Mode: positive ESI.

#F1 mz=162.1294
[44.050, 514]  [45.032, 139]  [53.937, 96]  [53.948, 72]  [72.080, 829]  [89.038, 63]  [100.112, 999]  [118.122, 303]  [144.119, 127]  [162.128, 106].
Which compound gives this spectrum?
Neutral losses: H2O to 144.119. Fragments with one fitting formula: 100.112 C6H14N+, 72.080 C4H10N+, 44.050 C2H6N+. No formula scored well. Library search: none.

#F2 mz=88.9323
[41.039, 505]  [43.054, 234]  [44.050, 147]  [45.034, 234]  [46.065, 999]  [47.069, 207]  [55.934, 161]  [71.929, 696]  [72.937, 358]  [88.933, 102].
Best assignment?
Likely iron adduct ion: FeHO2+.

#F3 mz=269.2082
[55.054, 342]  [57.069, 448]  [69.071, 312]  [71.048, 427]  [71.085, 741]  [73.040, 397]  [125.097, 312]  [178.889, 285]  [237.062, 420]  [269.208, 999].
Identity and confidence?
Fragments with one fitting formula: 71.085 C5H11+, 69.071 C5H9+, 57.069 C4H9+, 55.054 C4H7+. No formula scored well. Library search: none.

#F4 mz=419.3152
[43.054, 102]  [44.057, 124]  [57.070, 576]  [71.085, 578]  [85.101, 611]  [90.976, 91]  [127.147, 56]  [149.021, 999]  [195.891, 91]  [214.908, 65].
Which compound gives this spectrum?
Tentative composition C26H43O4+. The call may need more than this one scan.
Fragment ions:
- 127.147 = C9H19+
- 85.101 = C6H13+
- 71.085 = C5H11+
- 57.070 = C4H9+
- 43.054 = C3H7+

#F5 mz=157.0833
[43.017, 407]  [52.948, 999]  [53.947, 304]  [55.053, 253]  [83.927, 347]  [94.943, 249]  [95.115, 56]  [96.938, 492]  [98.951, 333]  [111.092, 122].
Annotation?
Fragments with one fitting formula: 111.092 C6H11N2+, 55.053 C4H7+. No formula scored well. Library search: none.

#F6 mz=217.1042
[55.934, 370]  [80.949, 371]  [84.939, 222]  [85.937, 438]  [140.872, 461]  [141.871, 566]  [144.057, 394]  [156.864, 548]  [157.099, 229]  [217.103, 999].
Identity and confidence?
No formula scored well. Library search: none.

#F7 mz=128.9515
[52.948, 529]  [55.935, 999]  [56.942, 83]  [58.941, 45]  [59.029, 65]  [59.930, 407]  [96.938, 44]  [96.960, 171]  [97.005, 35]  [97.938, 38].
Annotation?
Reads as inorganic or metal-containing ion.

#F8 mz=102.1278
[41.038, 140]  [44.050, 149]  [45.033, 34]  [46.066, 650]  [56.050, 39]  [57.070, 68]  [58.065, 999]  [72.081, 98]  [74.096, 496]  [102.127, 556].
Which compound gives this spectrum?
[M+H]+ of C6H15N, probably Triethylamine, CCN(CC)CC. Likely class: Organonitrogen compounds.
Fragment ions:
- 102.127 = precursor
- 74.096 = C4H12N+ (loss of C2H4)
- 72.081 = C4H10N+ (loss of C2H6)
- 58.065 = C3H8N+ (loss of C3H8)
- 57.070 = C4H9+ (loss of C2H7N)
- 46.066 = C2H8N+ (loss of C4H8)
- 44.050 = C2H6N+ (loss of C4H10)
- 41.038 = C3H5+ (loss of C3H11N)
Possible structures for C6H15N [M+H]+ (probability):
- Triethylamine, CCN(CC)CC: 0.80
- other: 0.20

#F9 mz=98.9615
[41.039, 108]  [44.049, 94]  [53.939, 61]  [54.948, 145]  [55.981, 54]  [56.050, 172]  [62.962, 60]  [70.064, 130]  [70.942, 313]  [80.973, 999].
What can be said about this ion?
Reads as inorganic or metal-containing ion.

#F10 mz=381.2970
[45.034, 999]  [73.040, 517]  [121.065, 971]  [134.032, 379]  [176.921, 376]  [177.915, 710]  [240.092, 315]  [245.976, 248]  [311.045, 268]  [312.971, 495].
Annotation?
Fragments with one fitting formula: 121.065 C8H9O+, 73.040 C2H5N2O+, 45.034 C2H5O+. No formula scored well. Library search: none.

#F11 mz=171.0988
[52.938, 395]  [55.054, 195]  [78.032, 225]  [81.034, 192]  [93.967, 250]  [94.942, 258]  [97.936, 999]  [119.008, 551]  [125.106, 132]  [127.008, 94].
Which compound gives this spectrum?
Fragments with one fitting formula: 125.106 C7H13N2+. No formula scored well. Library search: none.

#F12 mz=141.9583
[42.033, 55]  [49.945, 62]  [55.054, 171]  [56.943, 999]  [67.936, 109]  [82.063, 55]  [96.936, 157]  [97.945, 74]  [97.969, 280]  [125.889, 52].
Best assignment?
Reads as inorganic or metal-containing ion.

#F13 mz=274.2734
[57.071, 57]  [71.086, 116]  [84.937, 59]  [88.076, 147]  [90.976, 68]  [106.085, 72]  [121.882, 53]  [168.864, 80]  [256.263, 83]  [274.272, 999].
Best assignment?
[M+H]+ of C16H35NO2; a weak lead is Lauryldiethanolamine, CCCCCCCCCCCCN(CCO)CCO or something close to it.

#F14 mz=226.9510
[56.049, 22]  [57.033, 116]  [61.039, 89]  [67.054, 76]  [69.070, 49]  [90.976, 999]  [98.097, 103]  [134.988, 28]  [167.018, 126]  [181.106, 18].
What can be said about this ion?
No formula scored well. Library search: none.

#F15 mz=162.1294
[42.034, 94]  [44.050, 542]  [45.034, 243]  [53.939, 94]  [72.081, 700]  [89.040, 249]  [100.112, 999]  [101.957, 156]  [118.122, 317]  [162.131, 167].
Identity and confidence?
Fragments with one fitting formula: 100.112 C6H14N+, 44.050 C2H6N+, 42.034 C2H4N+. No formula scored well. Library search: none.

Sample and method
Sample origin: Homo sapiens
Acquired on: 6545 Q-TOF LC/MS
Study: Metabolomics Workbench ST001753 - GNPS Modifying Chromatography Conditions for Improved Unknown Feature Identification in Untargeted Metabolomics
